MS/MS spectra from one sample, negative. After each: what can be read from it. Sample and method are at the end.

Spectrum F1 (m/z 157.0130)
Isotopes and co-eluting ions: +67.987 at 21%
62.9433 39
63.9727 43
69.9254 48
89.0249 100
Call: Likely inorganic or metal-containing ion. RT 22.5 min. Collision energy 53.

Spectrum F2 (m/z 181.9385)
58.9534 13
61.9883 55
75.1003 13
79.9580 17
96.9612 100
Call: Likely inorganic or metal-containing ion. RT 15.9 min. Collision energy 53.

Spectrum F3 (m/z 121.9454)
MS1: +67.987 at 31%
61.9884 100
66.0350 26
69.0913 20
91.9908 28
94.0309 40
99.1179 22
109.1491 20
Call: Unknown. RT 20.5 min. Collision energy 53.

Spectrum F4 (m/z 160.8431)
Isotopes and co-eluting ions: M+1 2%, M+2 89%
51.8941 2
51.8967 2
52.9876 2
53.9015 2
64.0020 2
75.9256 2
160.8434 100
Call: Likely inorganic or metal-containing ion. RT 21.5 min. Collision energy 53.

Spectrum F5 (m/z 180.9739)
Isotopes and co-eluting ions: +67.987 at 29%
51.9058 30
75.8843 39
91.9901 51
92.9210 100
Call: Likely inorganic or metal-containing ion. RT 21.4 min. Collision energy 53.

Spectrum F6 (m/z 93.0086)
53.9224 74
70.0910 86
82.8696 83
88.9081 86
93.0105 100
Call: Likely inorganic or metal-containing ion. RT 18.1 min. Collision energy 53.

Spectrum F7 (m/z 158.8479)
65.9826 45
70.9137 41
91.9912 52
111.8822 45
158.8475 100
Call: Likely inorganic or metal-containing ion. RT 18.8 min. Collision energy 53.

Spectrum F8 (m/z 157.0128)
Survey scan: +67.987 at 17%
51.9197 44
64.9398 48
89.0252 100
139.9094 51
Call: Likely inorganic or metal-containing ion. RT 16.6 min. Collision energy 53.

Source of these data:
MS platform: Thermo Q Exactive Orbitrap
Run details: run type: pooled QC; material: Duodenum; chromatography: HILIC; Merck SeQuant ZIC-HILIC (150 x 2.1 mm, 5 µm)
Data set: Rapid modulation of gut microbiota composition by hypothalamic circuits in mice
